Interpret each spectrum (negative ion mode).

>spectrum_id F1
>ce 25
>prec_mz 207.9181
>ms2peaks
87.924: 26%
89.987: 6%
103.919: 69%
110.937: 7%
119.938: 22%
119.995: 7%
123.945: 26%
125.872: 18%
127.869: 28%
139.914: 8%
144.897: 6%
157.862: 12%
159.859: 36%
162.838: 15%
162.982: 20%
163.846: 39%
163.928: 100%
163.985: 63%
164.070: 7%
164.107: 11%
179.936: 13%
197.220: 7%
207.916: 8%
Reads as inorganic or metal-containing ion. The spectrum may be mixed. RT 8 s.

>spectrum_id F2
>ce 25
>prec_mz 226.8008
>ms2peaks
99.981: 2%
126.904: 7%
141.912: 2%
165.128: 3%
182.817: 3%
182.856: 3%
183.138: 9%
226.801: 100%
Reads as inorganic or metal-containing ion. The spectrum may be mixed. RT 8 s.

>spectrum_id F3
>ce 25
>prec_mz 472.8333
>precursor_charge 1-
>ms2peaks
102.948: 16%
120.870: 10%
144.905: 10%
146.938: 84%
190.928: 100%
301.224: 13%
Reads as inorganic or metal-containing ion. A better scan would help confirm this. RT 8 s.

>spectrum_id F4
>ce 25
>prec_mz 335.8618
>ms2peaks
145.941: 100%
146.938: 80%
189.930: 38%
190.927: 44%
Reads as inorganic or metal-containing ion. RT 9 s.

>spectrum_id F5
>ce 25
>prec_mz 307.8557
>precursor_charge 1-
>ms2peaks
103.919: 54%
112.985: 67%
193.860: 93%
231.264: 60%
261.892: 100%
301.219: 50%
Reads as inorganic or metal-containing ion. RT 9 s.

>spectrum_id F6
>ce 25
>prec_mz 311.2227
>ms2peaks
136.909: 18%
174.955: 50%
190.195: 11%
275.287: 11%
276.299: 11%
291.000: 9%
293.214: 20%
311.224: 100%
Best ion formula, uncertain: C18H31O4-. A better scan would help confirm this. The spectrum may be mixed. RT 10 s.

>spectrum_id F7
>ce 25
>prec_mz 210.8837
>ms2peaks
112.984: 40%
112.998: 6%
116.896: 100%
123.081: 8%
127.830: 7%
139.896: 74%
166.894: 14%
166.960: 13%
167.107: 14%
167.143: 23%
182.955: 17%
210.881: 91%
Reads as inorganic or metal-containing ion. The spectrum may be mixed. RT 11 s.

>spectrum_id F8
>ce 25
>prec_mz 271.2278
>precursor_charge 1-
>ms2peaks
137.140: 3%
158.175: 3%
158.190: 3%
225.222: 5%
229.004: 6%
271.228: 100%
Best ion formula, uncertain: C16H31O3-. RT 11 s.

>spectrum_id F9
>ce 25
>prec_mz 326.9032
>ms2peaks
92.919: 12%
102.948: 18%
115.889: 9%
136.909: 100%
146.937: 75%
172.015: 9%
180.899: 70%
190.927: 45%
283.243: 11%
Reads as inorganic or metal-containing ion. The spectrum may be mixed. RT 13 s.

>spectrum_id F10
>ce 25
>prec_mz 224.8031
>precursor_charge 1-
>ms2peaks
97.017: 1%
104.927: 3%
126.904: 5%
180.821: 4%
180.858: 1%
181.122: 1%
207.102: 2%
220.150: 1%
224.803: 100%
Reads as inorganic or metal-containing ion. RT 15 s.

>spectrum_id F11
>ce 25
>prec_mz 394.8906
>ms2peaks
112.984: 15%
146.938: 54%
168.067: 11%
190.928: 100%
Reads as inorganic or metal-containing ion. RT 16 s.

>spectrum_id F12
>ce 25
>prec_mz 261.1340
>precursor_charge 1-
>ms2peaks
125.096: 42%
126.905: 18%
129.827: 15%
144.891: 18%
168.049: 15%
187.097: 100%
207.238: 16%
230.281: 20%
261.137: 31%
Best ion formula, uncertain: C12H21O6-. A better scan would help confirm this. The spectrum may be mixed. RT 17 s.
Fragment ions: 261.137 = precursor; 187.097 = C9H15O4-; 125.096 = C8H13O-

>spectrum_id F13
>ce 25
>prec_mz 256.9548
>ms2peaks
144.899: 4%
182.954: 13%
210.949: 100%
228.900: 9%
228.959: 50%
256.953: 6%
Reads as inorganic or metal-containing ion. RT 17 s.

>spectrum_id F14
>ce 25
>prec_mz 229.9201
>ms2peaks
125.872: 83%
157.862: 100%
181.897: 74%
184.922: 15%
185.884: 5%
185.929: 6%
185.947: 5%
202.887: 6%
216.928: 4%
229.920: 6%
Reads as inorganic or metal-containing ion. The spectrum may be mixed. RT 19 s.

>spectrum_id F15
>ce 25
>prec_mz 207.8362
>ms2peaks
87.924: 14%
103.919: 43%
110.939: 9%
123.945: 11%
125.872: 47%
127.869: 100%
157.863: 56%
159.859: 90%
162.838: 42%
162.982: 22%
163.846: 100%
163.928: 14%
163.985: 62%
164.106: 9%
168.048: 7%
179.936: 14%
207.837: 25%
Reads as inorganic or metal-containing ion. The spectrum may be mixed. RT 19 s.

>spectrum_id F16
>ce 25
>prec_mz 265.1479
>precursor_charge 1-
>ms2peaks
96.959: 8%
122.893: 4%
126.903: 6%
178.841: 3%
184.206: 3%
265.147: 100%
Reads as inorganic or metal-containing ion. A better scan would help confirm this. RT 20 s.

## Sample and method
Organism: Mus musculus
Mass spectrometer: Thermo Q Exactive Plus Orbitrap
Sample: material: liver; time: 3 h NAC; method: negative mode, reversed phase C18; treatment: 24 h fasting then N-acetylcysteine; genotype: wild type; chromatography: Reversed phase; ACQUITY UPLC CSH C18 (100 x 2.1mm,1.7um)
Project: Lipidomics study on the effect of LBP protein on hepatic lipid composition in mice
